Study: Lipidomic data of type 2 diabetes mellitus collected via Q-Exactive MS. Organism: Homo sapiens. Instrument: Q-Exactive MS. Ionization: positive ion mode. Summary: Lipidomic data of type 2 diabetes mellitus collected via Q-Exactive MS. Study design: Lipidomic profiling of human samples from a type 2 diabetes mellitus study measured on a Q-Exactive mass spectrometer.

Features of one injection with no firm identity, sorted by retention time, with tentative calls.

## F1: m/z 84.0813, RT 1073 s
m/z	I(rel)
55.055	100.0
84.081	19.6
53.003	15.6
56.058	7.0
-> Best ion formula, uncertain: C5H10N+.
Peak formulas, by exact mass: 84.081 C5H10N+ precursor; 55.055 C4H7+ (CH3N lost)

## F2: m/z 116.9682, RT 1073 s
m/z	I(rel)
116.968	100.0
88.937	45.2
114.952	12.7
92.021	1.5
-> Likely inorganic or metal-containing ion.

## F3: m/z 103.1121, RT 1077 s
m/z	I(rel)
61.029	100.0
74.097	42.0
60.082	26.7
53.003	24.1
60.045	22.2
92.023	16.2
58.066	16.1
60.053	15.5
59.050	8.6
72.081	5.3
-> By mass alone: 74.097 C4H12N+, 72.081 C4H10N+.

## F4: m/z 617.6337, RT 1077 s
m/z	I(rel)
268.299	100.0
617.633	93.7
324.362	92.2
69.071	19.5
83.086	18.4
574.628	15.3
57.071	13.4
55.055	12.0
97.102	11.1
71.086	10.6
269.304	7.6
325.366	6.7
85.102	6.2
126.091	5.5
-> Best ion formula, uncertain: C41H81N2O+.

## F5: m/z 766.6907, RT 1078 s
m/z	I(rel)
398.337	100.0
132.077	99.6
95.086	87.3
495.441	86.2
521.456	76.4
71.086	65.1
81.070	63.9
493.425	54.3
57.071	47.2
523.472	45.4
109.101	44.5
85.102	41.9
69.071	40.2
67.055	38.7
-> Best ion formula, uncertain: C47H92NO6+. Likely class: Glycerolipids.
Peak formulas, by exact mass: 523.472 C33H63O4+; 521.456 C33H61O4+; 495.441 C31H59O4+; 493.425 C31H57O4+; 109.101 C8H13+; 95.086 C7H11+; 85.102 C6H13+; 81.070 C6H9+; 71.086 C5H11+; 69.071 C5H9+; 67.055 C5H7+; 57.071 C4H9+

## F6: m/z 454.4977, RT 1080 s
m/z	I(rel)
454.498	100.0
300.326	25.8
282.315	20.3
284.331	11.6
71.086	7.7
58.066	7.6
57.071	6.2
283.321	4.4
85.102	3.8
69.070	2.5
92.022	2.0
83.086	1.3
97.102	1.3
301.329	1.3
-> The ion is C30H64NO+.

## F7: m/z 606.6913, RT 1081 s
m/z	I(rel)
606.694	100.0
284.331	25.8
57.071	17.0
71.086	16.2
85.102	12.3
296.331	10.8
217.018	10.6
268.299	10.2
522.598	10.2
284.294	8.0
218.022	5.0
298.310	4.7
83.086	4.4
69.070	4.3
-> [M]+ of C42H88N; a weak lead is tridodecyl(hexyl)azanium, CCCCCCCCCCCC[N+](CCCCCC)(CCCCCCCCCCCC)CCCCCCCCCCCC or something close to it.
Peak formulas, by exact mass: 606.694 C42H88N+ precursor; 522.598 C36H76N+ (C6H12 lost); 284.331 C19H42N+; 85.102 C6H13+; 83.086 C6H11+; 71.086 C5H11+; 69.070 C5H9+; 57.071 C4H9+

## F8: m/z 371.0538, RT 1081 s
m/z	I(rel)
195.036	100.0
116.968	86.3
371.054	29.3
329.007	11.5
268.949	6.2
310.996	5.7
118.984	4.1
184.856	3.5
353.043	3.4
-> Likely metal adduct ion.
